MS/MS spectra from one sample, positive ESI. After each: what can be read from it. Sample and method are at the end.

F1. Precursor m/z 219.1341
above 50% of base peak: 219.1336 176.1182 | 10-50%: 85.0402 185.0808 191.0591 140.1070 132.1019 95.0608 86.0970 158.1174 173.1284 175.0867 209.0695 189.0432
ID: Best ion formula, uncertain: C9H19N2O4+. Retention time: 43 s.

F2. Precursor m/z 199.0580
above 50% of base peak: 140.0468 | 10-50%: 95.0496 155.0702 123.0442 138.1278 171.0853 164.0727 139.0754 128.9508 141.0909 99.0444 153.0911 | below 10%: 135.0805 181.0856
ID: By mass alone: 99.0444 C5H7O2+. Formula: undetermined. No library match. Retention time: 57 s.

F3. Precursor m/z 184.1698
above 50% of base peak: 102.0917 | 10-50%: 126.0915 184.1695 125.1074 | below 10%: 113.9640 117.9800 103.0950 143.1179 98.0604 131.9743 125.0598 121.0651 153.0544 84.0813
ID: Ion C11H22NO+, likely [M+H]+ of C11H21NO; structure open. Confidence 0.75. Retention time: 39 s.
Fragment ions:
m/z 184.1695 C11H22NO+ precursor
m/z 126.0915 C7H12NO+ (C4H10 lost)
m/z 102.0917 C5H12NO+ (C6H10 lost)
m/z 98.0604 C5H8NO+ (C6H14 lost)

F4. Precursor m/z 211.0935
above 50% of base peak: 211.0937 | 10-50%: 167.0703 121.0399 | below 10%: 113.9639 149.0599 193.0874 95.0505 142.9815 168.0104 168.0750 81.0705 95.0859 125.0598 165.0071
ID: Composition C9H16NaO4+; not identified further. This ion alone may not settle the call. Retention time: 39 s.

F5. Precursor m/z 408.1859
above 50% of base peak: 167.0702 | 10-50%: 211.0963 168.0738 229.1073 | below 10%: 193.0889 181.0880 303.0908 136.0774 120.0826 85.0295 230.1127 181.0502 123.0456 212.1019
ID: Tentatively COc1cc(CC(O)CO)cc(OC)c1OC1OC(CO)C(O)C(O)C1O or a related isomer (C17H26O10, [M+NH4]+). Confidence 0.53. Retention time: 49 s.
Ranked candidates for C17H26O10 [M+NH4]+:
0.53 COc1cc(CC(O)CO)cc(OC)c1OC1OC(CO)C(O)C(O)C1O
0.10 Todatriol glucoside, COc1cc(CC(O)COC2OC(CO)C(O)C(O)C2O)cc(O)c1OC
0.06 COc1cc(CC(O)COC2OC(CO)C(O)C(O)C2O)cc(OC)c1O
0.31 none of these
Fragment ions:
m/z 229.1073 C11H17O5+
m/z 211.0963 C11H15O4+
m/z 167.0702 C9H11O3+

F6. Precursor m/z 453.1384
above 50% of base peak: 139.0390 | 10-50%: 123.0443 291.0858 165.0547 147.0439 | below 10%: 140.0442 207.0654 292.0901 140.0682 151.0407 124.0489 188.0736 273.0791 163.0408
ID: Tentatively Catechin 7-O-glucopyranoside, OCC1OC(Oc2cc(O)c3c(c2)OC(c2ccc(O)c(O)c2)C(O)C3)C(O)C(O)C1O or a related isomer (C21H24O11, [M+H]+). Class: Flavonoids. Confidence 0.50. Retention time: 57 s.
Ranked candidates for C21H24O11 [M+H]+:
0.50 Catechin 7-O-glucopyranoside, OCC1OC(Oc2cc(O)c3c(c2)OC(c2ccc(O)c(O)c2)C(O)C3)C(O)C(O)C1O
0.17 Catechin-5-O-glucoside, OCC1OC(Oc2cc(O)cc3c2CC(O)C(c2ccc(O)c(O)c2)O3)C(O)C(O)C1O
0.07 Catechin 4'-O-glucopyranoside, OCC1OC(Oc2ccc(C3Oc4cc(O)cc(O)c4CC3O)cc2O)C(O)C(O)C1O
0.05 Catechin 3'-glucoside, OCC1OC(Oc2cc(C3Oc4cc(O)cc(O)c4CC3O)ccc2O)C(O)C(O)C1O
0.21 none of these
Fragment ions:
m/z 291.0858 C15H15O6+
m/z 207.0654 C11H11O4+
m/z 165.0547 C9H9O3+
m/z 147.0439 C9H7O2+
m/z 139.0390 C7H7O3+
m/z 123.0443 C7H7O2+

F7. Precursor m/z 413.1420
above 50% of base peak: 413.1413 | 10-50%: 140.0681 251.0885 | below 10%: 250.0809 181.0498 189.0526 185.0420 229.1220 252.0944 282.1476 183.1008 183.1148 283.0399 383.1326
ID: Ion C17H26NaO10+, likely [M+Na]+ of C17H26O10; structure open. Confidence 0.91. Retention time: 53 s.
Ranked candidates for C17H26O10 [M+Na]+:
0.50 COc1cc(CC(O)CO)cc(OC)c1OC1OC(CO)C(O)C(O)C1O
0.50 none of these
Fragment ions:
m/z 413.1413 C17H26NaO10+ precursor
m/z 383.1326 C16H24NaO9+ (CH2O lost)
m/z 251.0885 C11H16NaO5+
m/z 250.0809 C11H15NaO5+•
m/z 229.1220 C15H17O2+
m/z 189.0526 C9H10NaO3+
m/z 185.0420 C6H10NaO5+
m/z 183.1008 C10H15O3+
m/z 181.0498 C9H9O4+

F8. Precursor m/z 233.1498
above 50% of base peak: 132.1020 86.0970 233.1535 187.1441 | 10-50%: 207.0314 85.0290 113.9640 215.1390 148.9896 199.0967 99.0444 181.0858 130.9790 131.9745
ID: Precursor loses H2O to 215.1390, CH2O2 to 187.1441. By mass alone: 132.1020 C6H14NO2+, 99.0444 C5H7O2+, 86.0970 C5H12N+, 85.0290 C4H5O2+. Formula: undetermined. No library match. Retention time: 39 s.

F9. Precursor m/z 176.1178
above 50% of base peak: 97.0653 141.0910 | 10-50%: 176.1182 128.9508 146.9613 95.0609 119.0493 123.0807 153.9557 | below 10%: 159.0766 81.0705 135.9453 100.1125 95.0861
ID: Best ion formula, uncertain: C10H14N3+. This scan alone may not settle the call. Much of the strong signal is not assigned to this ion. Retention time: 39 s.

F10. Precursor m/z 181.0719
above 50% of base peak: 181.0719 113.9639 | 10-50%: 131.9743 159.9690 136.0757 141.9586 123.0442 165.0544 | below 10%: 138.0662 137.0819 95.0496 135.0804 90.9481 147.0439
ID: Best ion formula, uncertain: C7H9N4O2+. Retention time: 38 s.

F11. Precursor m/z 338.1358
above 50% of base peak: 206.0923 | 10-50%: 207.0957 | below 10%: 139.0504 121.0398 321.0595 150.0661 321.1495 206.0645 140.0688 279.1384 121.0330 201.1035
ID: By mass alone: 139.0504 C6H7N2O2+. Formula candidates: C16H16N7O2+, score 0.08. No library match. Retention time: 51 s.

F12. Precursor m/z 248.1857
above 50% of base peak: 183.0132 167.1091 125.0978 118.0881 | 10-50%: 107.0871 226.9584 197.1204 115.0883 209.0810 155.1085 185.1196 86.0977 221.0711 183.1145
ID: Ion C12H26NO4+, likely [M+NH4]+ of C12H22O4; structure open. Much of the strong signal is not assigned to this ion. Retention time: 53 s.

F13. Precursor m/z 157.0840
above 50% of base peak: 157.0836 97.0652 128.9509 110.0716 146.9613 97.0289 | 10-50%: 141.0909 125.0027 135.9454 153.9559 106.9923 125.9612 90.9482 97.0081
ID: Best ion formula, uncertain: C6H14NaO3+. The call may need more than this one scan. Much of the strong signal is not assigned to this ion. Retention time: 40 s.

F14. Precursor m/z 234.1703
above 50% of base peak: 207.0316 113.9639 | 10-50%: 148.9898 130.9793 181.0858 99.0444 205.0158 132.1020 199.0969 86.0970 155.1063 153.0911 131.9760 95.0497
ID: Best ion formula, uncertain: C11H24NO4+. This scan alone may not settle the call. Much of the strong signal is not assigned to this ion. Retention time: 40 s.

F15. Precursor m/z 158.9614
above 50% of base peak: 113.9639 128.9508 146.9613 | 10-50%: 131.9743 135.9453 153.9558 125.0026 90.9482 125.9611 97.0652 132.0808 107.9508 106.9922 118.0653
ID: Reads as inorganic or metal-containing ion. Confidence 0.80. Retention time: 57 s.

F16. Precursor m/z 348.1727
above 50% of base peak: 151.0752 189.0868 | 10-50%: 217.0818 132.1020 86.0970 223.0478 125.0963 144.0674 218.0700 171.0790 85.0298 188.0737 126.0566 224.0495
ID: By mass alone: 132.1020 C6H14NO2+, 125.0963 C8H13O+, 86.0970 C5H12N+. Formula: undetermined. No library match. Retention time: 59 s.

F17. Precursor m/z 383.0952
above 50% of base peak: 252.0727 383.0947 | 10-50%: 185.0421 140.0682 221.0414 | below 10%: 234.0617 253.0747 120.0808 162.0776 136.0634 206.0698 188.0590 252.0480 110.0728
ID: Best ion formula, uncertain: C15H20NaO10+. Retention time: 45 s.

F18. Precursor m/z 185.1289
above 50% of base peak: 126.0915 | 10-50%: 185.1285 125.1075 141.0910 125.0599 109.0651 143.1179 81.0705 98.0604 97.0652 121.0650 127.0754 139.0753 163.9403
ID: Ion C9H17N2O2+, likely [M+H]+ of C9H16N2O2; structure open. Confidence 0.80. Retention time: 48 s.
Ranked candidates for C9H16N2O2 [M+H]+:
0.47 N-[3-(2-oxopyrrolidin-1-yl)propyl]acetamide, CC(=O)NCCCN1CCCC1=O
0.53 none of these
Fragment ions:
m/z 185.1285 C9H17N2O2+ precursor
m/z 143.1179 C7H15N2O+ (C2H2O lost)
m/z 141.0910 C8H13O2+ (CH4N2 lost)
m/z 139.0753 C8H11O2+ (CH6N2 lost)
m/z 127.0754 C7H11O2+ (C2H6N2 lost)
m/z 126.0915 C7H12NO+ (C2H5NO lost)
m/z 125.1075 C7H13N2+ (C2H4O2 lost)
m/z 125.0599 C7H9O2+ (C2H8N2 lost)
m/z 121.0650 C8H9O+ (CH8N2O lost)
m/z 109.0651 C7H9O+ (C2H8N2O lost)
m/z 98.0604 C5H8NO+ (C4H9NO lost)
m/z 97.0652 C6H9O+ (C3H8N2O lost)
m/z 81.0705 C6H9+

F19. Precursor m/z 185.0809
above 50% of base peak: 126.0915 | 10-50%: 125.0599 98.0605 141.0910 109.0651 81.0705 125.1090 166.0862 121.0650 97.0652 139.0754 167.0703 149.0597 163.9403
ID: Ion C9H13O4+, likely [M+H]+ of C9H12O4; structure open. Confidence 0.75. Retention time: 49 s.
Ranked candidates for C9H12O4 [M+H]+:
0.13 Vanylglycol, COc1cc(C(O)CO)ccc1O
0.87 none of these
Fragment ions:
m/z 167.0703 C9H11O3+ (H2O lost)
m/z 149.0597 C9H9O2+ (2 H2O lost)
m/z 141.0910 C8H13O2+ (CO2 lost)
m/z 139.0754 C8H11O2+ (CH2O2 lost)
m/z 125.0599 C7H9O2+ (C2H4O2 lost)
m/z 121.0650 C8H9O+ (CH2O2 + H2O lost)
m/z 109.0651 C7H9O+ (C2H4O3 lost)
m/z 97.0652 C6H9O+ (C3H4O3 lost)
m/z 81.0705 C6H9+

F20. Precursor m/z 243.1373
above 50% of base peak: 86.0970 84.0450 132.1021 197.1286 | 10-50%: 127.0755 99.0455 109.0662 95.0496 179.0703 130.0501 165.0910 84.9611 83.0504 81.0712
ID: Precursor loses C6H6 to 165.0910. By mass alone: 127.0755 C7H11O2+, 95.0496 C6H7O+, 86.0970 C5H12N+. Formula: undetermined. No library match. Retention time: 42 s.

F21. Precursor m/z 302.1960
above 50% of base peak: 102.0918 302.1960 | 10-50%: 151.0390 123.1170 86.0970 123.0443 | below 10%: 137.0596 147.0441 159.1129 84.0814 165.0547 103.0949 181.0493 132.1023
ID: [M+H]+ of C15H27NO5; best candidate, uncertain: CC1(C)CC(OC(=O)CCC(=O)O)CC(C)(C)N1CCO. Confidence 0.70. Retention time: 52 s.
Ranked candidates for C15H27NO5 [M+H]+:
0.70 CC1(C)CC(OC(=O)CCC(=O)O)CC(C)(C)N1CCO
0.30 none of these
Fragment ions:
m/z 302.1960 C15H28NO5+ precursor
m/z 165.0547 C9H9O3+
m/z 151.0390 C8H7O3+
m/z 147.0441 C9H7O2+
m/z 137.0596 C8H9O2+
m/z 132.1023 C6H14NO2+
m/z 123.1170 C9H15+
m/z 123.0443 C7H7O2+
m/z 102.0918 C5H12NO+
m/z 86.0970 C5H12N+
m/z 84.0814 C5H10N+

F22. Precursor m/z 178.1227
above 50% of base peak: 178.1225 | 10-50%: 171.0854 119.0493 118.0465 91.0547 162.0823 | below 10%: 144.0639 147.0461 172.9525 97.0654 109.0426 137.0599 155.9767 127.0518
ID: Best ion formula, uncertain: C11H16NO+. Retention time: 54 s.

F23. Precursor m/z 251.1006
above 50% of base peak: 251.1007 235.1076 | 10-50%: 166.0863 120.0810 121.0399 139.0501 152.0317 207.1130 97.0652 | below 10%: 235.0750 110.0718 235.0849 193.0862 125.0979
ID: Ion C10H16N2NaO4+, likely [M+Na]+ of C10H16N2O4; structure open. This ion alone may not settle the call. Confidence 0.75. Retention time: 51 s.
Fragment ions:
m/z 251.1007 C10H16N2NaO4+ precursor
m/z 166.0863 C9H12NO2+ (CH4NNaO2 lost)
m/z 152.0317 C5H7NNaO3+ (C5H9NO lost)
m/z 139.0501 C6H7N2O2+
m/z 121.0399 C6H5N2O+
m/z 120.0810 C8H10N+
m/z 97.0652 C6H9O+

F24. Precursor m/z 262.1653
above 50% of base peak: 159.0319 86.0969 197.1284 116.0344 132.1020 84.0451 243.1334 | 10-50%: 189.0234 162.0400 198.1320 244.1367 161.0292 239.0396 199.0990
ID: Composition C12H24NO5+; not identified further. This scan alone may not settle the call. Much of the strong signal is not assigned to this ion. Retention time: 41 s.

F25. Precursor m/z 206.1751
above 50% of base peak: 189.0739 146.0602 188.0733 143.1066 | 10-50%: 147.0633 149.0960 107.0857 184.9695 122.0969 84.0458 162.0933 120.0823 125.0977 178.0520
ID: Best ion formula, uncertain: C10H24NO3+. This scan alone may not settle the call. Much of the strong signal is not assigned to this ion. Retention time: 54 s.

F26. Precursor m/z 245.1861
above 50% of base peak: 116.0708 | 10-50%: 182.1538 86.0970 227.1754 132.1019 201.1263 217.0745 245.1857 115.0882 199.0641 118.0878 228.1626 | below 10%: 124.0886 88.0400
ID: Ion C12H25N2O3+, likely [M+H]+ of C12H24N2O3; structure open. Class: Carboxylic acids and derivatives. Confidence 0.79. Retention time: 50 s.
Fragment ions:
m/z 245.1857 C12H25N2O3+ precursor
m/z 227.1754 C12H23N2O2+ (H2O lost)
m/z 182.1538 C11H20NO+ (CH5NO2 lost)
m/z 132.1019 C6H14NO2+
m/z 116.0708 C5H10NO2+
m/z 88.0400 C3H6NO2+
m/z 86.0970 C5H12N+

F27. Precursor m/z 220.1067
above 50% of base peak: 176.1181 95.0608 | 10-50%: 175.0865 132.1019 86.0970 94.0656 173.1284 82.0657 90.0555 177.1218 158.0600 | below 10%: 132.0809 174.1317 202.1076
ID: Precursor loses CO2 to 176.1181, CH3NO to 175.0865. By mass alone: 132.0809 C9H10N+, 95.0608 C5H7N2+, 94.0656 C6H8N+, 90.0555 C3H8NO2+, 86.0970 C5H12N+, 82.0657 C5H8N+. Formula: undetermined. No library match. Retention time: 37 s.

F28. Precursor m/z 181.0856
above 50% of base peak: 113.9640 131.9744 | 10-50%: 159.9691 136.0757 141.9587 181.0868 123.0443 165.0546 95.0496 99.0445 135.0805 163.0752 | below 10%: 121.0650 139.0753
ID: Best ion formula, uncertain: C10H13O3+. Much of the strong signal is not assigned to this ion. Retention time: 46 s.

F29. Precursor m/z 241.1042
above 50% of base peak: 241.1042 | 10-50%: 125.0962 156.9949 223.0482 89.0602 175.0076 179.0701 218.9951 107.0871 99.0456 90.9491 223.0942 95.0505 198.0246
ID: Precursor loses H2O to 223.0942. By mass alone: 125.0962 C8H13O+, 89.0602 C4H9O2+. Formula: undetermined. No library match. Retention time: 58 s.

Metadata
Listed for the study as a whole: Homo sapiens, environmental samples
Mass spectrometer: Orbitrap (Q-Exactive)
Study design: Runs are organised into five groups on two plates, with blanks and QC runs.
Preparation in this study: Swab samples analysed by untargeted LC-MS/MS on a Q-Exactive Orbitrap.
Material: swab
